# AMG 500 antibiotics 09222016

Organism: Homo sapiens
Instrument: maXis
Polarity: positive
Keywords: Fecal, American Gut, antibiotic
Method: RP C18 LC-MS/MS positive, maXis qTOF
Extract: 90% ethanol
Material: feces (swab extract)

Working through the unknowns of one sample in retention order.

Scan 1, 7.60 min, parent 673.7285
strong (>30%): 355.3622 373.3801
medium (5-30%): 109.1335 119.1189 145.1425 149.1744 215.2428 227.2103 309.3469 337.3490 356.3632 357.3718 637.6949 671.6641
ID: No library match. No formula scored well. By mass alone: 119.1189 C5H15N2O+.

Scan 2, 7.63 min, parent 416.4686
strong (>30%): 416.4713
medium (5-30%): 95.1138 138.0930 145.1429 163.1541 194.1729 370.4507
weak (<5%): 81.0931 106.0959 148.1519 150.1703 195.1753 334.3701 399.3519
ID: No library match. No formula scored well. By mass alone: 163.1541 C6H19N4O+.

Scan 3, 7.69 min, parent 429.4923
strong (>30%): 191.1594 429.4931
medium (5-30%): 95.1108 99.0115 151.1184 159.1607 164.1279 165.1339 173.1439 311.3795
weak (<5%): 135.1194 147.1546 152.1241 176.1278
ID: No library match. No formula scored well. By mass alone: 164.1279 C7H18NO3+, 159.1607 C7H19N4+.

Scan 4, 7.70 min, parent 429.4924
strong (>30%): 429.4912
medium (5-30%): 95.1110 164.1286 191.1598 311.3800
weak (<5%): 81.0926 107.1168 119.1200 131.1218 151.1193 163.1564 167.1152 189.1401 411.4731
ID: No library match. No formula scored well. By mass alone: 164.1286 C7H18NO3+, 163.1564 C6H19N4O+.

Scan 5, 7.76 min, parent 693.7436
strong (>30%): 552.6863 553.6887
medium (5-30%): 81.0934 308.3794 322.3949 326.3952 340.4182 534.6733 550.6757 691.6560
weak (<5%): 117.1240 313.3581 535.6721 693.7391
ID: Likely inorganic or metal-containing ion.

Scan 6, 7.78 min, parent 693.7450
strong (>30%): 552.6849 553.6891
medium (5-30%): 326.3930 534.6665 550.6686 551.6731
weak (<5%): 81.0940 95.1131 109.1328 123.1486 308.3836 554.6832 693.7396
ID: Likely inorganic or metal-containing ion.

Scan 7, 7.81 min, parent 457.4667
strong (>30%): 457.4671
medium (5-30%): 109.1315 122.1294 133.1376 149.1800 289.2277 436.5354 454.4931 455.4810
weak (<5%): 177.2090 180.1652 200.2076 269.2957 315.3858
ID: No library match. No formula scored well.

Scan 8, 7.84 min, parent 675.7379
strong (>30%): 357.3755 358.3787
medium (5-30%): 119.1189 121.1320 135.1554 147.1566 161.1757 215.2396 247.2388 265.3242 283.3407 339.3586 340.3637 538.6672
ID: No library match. No formula scored well. By mass alone: 161.1757 C7H21N4+, 119.1189 C5H15N2O+.

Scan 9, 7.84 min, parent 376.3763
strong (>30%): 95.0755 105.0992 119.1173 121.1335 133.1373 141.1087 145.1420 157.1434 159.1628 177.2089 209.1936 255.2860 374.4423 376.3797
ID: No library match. No formula scored well. By mass alone: 157.1434 C7H17N4+, 119.1173 C5H15N2O+.

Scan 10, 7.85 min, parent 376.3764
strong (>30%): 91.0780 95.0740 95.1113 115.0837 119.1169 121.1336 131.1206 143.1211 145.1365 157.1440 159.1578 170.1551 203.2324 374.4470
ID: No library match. No formula scored well. By mass alone: 170.1551 C10H20NO+, 119.1169 C5H15N2O+.

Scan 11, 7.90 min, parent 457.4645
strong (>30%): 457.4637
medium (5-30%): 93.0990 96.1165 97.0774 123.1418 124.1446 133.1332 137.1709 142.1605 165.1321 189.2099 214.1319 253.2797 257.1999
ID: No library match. No formula scored well. By mass alone: 133.1332 C6H17N2O+.

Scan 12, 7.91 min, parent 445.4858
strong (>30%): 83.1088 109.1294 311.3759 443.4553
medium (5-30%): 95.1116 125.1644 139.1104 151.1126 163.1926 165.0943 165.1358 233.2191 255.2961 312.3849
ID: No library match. No formula scored well. By mass alone: 151.1126 C10H15O+.

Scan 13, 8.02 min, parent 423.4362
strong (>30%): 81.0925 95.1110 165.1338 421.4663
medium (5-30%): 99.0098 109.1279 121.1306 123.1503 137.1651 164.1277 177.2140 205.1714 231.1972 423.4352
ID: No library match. No formula scored well. By mass alone: 164.1277 C7H18NO3+.

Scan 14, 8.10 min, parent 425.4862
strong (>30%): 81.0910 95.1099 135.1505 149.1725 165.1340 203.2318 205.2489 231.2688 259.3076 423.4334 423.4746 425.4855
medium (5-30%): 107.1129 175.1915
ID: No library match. No formula scored well.

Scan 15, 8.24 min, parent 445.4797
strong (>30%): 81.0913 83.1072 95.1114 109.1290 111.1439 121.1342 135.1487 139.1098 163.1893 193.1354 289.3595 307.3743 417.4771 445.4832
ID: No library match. No formula scored well.

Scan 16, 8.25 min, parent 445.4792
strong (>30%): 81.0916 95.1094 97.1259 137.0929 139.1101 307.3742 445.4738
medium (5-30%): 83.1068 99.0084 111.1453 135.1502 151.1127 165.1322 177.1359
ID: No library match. No formula scored well. By mass alone: 151.1127 C10H15O+, 99.0084 C4H3O3+.

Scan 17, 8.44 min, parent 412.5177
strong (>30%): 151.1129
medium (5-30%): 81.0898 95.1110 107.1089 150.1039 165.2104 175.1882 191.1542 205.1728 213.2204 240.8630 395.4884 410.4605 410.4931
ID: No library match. No formula scored well. By mass alone: 151.1129 C10H15O+.

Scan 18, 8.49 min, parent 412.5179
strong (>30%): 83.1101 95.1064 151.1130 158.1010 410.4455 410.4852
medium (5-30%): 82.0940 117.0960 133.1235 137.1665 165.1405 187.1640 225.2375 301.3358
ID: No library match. No formula scored well. By mass alone: 133.1235 C7H17O2+.

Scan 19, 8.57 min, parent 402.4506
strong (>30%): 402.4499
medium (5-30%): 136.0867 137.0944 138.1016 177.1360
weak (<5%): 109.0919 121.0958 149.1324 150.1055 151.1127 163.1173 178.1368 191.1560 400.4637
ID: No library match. No formula scored well. By mass alone: 151.1127 C10H15O+, 149.1324 C11H17+, 121.0958 C4H13N2O2+.

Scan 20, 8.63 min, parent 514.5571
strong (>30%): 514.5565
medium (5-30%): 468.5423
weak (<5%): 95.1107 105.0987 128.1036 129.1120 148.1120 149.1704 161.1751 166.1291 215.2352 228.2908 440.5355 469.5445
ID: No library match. No formula scored well. By mass alone: 161.1751 C7H21N4+, 148.1120 C10H14N+.

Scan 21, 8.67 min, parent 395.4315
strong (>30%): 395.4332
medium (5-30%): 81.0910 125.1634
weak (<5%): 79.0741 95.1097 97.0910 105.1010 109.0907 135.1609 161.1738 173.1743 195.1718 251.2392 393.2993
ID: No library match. No formula scored well. By mass alone: 105.1010 C4H13N2O+.

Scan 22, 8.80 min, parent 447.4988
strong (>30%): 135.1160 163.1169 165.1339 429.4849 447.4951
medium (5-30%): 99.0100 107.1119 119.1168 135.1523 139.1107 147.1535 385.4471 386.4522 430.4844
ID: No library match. No formula scored well. By mass alone: 119.1168 C5H15N2O+.

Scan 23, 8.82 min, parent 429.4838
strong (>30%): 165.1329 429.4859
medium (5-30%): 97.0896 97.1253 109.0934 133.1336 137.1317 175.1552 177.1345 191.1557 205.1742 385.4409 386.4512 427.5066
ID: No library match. No formula scored well. By mass alone: 133.1336 C6H17N2O+.

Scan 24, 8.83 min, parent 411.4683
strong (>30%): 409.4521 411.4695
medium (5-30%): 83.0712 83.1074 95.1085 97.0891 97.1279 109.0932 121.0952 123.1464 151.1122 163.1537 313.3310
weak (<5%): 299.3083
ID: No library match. No formula scored well.

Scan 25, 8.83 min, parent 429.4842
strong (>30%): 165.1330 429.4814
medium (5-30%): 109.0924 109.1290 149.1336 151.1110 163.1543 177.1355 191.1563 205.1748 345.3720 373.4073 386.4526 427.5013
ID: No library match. No formula scored well. By mass alone: 163.1543 C6H19N4O+, 149.1336 C11H17+.

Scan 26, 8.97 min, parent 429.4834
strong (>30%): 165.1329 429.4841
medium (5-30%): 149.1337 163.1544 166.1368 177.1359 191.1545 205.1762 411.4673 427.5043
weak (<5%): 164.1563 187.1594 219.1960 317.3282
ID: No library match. No formula scored well. By mass alone: 163.1544 C6H19N4O+, 149.1337 C11H17+.

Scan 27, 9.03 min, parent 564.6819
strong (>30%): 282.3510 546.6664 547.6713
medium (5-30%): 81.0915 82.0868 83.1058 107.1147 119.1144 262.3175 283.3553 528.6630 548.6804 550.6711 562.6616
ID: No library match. No formula scored well. Mass differences fit 2 H2O to 528.6630.

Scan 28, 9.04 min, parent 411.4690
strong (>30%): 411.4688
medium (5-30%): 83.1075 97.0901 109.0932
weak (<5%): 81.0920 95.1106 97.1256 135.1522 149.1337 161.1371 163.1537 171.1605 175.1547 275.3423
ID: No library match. No formula scored well. By mass alone: 149.1337 C11H17+.

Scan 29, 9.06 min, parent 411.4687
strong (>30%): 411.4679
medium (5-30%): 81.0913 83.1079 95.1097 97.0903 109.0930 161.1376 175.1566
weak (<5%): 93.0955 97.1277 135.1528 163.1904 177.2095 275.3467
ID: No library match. No formula scored well.
